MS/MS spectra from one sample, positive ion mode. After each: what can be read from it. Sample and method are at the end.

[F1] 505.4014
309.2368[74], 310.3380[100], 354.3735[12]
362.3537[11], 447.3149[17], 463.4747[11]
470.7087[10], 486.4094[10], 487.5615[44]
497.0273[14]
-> Ion formula probably C30H53N2O4+. This scan alone may not settle the call. Some main peaks are unassigned, so the spectrum may be mixed. It comes off at 15.2 min.

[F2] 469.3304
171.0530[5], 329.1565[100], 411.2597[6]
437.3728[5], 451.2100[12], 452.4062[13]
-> Ion formula probably C28H46NaO4+. This scan alone may not settle the call. Some main peaks are unassigned, so the spectrum may be mixed. It comes off at 15.3 min.

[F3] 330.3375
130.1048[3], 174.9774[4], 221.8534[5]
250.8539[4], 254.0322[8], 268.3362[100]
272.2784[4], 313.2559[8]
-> Ion formula probably C20H44NO2+. It comes off at 15.8 min.

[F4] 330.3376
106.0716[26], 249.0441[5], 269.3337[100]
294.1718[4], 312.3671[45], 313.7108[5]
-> Ion formula probably C20H44NO2+. Some main peaks are unassigned, so the spectrum may be mixed. It comes off at 16.4 min.

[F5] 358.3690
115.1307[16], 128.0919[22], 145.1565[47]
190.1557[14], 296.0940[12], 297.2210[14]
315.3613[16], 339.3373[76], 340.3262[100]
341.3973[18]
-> Ion formula probably C22H48NO2+. Some main peaks are unassigned, so the spectrum may be mixed. It comes off at 15.6 min.

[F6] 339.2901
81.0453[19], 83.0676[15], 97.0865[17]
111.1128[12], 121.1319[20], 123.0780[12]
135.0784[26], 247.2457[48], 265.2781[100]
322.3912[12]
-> The ion is C21H39O3+. This scan alone may not settle the call. Some main peaks are unassigned, so the spectrum may be mixed. It comes off at 15.9 min.

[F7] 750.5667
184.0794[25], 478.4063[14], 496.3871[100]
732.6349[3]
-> Ion formula probably C40H81NO9P+. This scan alone may not settle the call. It comes off at 15.9 min.

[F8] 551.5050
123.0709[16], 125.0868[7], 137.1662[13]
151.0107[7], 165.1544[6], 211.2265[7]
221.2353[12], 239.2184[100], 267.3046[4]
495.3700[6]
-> Ion formula probably C35H67O4+. Some main peaks are unassigned, so the spectrum may be mixed. It comes off at 16.7 min.

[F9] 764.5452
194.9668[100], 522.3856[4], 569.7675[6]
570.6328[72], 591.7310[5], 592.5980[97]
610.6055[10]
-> Ion formula probably C40H79NO10P+. This scan alone may not settle the call. Some main peaks are unassigned, so the spectrum may be mixed. It comes off at 16.1 min.

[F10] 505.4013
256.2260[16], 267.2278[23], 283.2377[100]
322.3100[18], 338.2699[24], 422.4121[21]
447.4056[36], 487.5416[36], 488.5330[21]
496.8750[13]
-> Ion formula probably C30H53N2O4+. It comes off at 16.4 min.

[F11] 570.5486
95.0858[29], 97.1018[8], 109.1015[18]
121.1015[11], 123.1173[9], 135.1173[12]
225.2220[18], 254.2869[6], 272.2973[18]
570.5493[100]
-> Ion formula probably C35H72NO4+. This scan alone may not settle the call. Estimated probability 0.74. It comes off at 16.5 min.
Peak assignments: 570.5493 C35H72NO4+ (precursor) | 225.2220 C15H29O+ | 135.1173 C10H15+ | 123.1173 C9H15+ | 121.1015 C9H13+ | 109.1015 C8H13+ | 97.1018 C7H13+ | 95.0858 C7H11+

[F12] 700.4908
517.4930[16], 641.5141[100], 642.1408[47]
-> The ion is C36H72NNaO8P+. This scan alone may not settle the call. It comes off at 16.1 min.

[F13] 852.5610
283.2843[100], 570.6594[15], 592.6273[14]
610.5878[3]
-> Ion formula probably C43H83NO13P+. This scan alone may not settle the call. It comes off at 15.8 min.

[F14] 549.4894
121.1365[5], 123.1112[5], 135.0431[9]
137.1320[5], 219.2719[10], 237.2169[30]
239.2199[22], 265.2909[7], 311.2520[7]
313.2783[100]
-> Ion formula probably C35H65O4+. Some main peaks are unassigned, so the spectrum may be mixed. It comes off at 15.3 min.

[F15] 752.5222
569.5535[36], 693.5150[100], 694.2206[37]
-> The ion is C40H76NNaO8P+. This scan alone may not settle the call. It comes off at 16.7 min.

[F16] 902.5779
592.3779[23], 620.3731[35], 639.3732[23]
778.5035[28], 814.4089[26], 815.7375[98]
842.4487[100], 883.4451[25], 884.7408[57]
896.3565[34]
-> Ion formula probably C47H85NO13P+. Some main peaks are unassigned, so the spectrum may be mixed. It comes off at 15.2 min.

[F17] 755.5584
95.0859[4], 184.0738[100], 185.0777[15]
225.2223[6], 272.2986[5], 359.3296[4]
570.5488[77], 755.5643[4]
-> Ranked ion formulas (unconfirmed): C45H75N2O7+, score 0.12. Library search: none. It comes off at 16.2 min.

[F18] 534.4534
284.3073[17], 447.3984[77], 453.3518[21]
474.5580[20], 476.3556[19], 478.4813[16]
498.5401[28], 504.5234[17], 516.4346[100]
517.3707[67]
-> Ion formula probably C33H60NO4+. Some main peaks are unassigned, so the spectrum may be mixed. It comes off at 15.5 min.

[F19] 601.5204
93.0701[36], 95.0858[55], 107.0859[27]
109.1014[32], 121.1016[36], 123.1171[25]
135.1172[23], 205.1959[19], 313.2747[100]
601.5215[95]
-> Ion formula probably C39H69O4+. It comes off at 16.5 min.
Peak assignments: 601.5215 C39H69O4+ (precursor) | 313.2747 C19H37O3+ | 205.1959 C15H25+ | 135.1172 C10H15+ | 123.1171 C9H15+ | 121.1016 C9H13+ | 109.1014 C8H13+ | 107.0859 C8H11+ | 95.0858 C7H11+ | 93.0701 C7H9+

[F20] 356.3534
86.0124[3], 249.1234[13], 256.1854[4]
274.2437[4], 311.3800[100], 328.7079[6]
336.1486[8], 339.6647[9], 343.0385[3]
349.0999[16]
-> The ion is C22H46NO2+. Some main peaks are unassigned, so the spectrum may be mixed. It comes off at 15.7 min.

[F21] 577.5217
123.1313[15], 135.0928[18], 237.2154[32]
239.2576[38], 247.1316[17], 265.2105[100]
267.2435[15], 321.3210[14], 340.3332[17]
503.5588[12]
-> The ion is C37H69O4+. This scan alone may not settle the call. Some main peaks are unassigned, so the spectrum may be mixed. It comes off at 15.5 min.

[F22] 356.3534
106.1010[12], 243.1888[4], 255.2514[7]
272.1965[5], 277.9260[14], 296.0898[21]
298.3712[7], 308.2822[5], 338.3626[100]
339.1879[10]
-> Ion formula probably C22H46NO2+. Some main peaks are unassigned, so the spectrum may be mixed. It comes off at 16.1 min.

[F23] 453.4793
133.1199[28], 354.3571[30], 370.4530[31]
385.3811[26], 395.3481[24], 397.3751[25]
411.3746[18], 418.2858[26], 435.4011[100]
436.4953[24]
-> Ion formula probably C29H61N2O+. This scan alone may not settle the call. Some main peaks are unassigned, so the spectrum may be mixed. It comes off at 15.1 min.

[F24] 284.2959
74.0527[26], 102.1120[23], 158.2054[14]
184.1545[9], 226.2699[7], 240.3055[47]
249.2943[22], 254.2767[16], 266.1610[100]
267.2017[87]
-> Ion formula probably C18H38NO+. Some main peaks are unassigned, so the spectrum may be mixed. It comes off at 15.1 min.

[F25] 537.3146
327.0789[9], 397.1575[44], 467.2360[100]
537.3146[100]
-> Ion formula probably C33H46O4P+. Estimated probability 0.81. It comes off at 16.1 min.
Structure candidates for C33H45O4P [M+H]+, most likely first: tris[4-(2-methylbutan-2-yl)phenyl] phosphate, CCC(C)(C)c1ccc(OP(=O)(Oc2ccc(C(C)(C)CC)cc2)Oc2ccc(C(C)(C)CC)cc2)cc1 36% | tris[2-(2-methylbutan-2-yl)phenyl] phosphate, CCC(C)(C)c1ccccc1OP(=O)(Oc1ccccc1C(C)(C)CC)Oc1ccccc1C(C)(C)CC 10% | tris(2-pentylphenyl) phosphate, CCCCCc1ccccc1OP(=O)(Oc1ccccc1CCCCC)Oc1ccccc1CCCCC 4% | tris(4-pentylphenyl) phosphate, CCCCCc1ccc(OP(=O)(Oc2ccc(CCCCC)cc2)Oc2ccc(CCCCC)cc2)cc1 4% | other 46%
Peak assignments: 537.3146 C33H46O4P+ (precursor) | 467.2360 C28H36O4P+ (C5H10 lost) | 397.1575 C23H26O4P+ (C10H20 lost) | 327.0789 C18H16O4P+

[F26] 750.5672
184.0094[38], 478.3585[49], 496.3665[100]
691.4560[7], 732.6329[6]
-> Ion formula probably C40H81NO9P+. This scan alone may not settle the call. Some main peaks are unassigned, so the spectrum may be mixed. It comes off at 15.3 min.

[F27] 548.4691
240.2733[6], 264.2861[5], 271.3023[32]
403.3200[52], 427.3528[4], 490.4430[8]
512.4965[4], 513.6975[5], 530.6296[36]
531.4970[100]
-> Ion formula probably C34H62NO4+. Some main peaks are unassigned, so the spectrum may be mixed. It comes off at 15.6 min.

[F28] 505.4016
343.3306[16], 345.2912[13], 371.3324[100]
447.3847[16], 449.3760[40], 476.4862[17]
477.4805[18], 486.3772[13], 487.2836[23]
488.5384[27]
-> Ion formula probably C30H53N2O4+. Estimated probability 0.57. It comes off at 15.9 min.
Peak assignments: 449.3760 C27H49N2O3+ (C3H4O lost) | 447.3847 C29H51O3+ (CH2N2O lost) | 371.3324 C26H43O+ (C4H10N2O3 lost) | 345.2912 C22H37N2O+ (C8H16O3 lost)

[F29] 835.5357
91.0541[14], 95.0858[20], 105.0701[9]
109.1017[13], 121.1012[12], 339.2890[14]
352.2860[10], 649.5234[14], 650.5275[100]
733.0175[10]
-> Ion formula probably C48H76NaO10+. This scan alone may not settle the call. Estimated probability 0.69. It comes off at 15.1 min.
Peak assignments: 339.2890 C19H40NaO3+ | 121.1012 C9H13+ | 109.1017 C8H13+ | 105.0701 C8H9+ | 95.0858 C7H11+ | 91.0541 C7H7+

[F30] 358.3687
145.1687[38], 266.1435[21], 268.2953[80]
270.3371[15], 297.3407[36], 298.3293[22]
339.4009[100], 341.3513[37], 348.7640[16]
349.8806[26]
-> Ion formula probably C22H48NO2+. It comes off at 16.3 min.

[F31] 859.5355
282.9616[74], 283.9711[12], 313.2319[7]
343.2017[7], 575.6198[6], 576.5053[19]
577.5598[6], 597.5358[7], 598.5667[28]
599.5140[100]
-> Ion formula probably C45H80O13P+. It comes off at 15.2 min.

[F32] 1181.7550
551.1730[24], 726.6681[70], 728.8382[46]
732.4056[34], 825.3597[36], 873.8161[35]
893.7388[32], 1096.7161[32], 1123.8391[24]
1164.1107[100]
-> Ion formula probably C59H109N2O21+. It comes off at 16.4 min.

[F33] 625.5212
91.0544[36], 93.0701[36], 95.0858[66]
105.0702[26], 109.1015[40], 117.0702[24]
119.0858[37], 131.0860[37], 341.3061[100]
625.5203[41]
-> Ion formula probably C41H69O4+. It comes off at 16.0 min.
Peak assignments: 625.5203 C41H69O4+ (precursor) | 341.3061 C21H41O3+ | 131.0860 C10H11+ | 119.0858 C9H11+ | 117.0702 C9H9+ | 109.1015 C8H13+ | 105.0702 C8H9+ | 95.0858 C7H11+ | 93.0701 C7H9+ | 91.0544 C7H7+

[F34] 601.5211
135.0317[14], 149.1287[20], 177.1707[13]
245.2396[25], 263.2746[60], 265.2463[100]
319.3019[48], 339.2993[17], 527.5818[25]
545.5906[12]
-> Ion formula probably C39H69O4+. Some main peaks are unassigned, so the spectrum may be mixed. It comes off at 15.5 min.

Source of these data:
Organism or sample type: Homo sapiens
MS platform: LTQ Orbitrap Velos
Preparation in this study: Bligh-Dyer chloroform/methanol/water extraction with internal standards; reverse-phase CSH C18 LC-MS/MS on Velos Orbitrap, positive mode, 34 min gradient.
Sample metadata: material: cells; time: 48 h; strain: HEK293T; treatment: GFP plasmid
Title: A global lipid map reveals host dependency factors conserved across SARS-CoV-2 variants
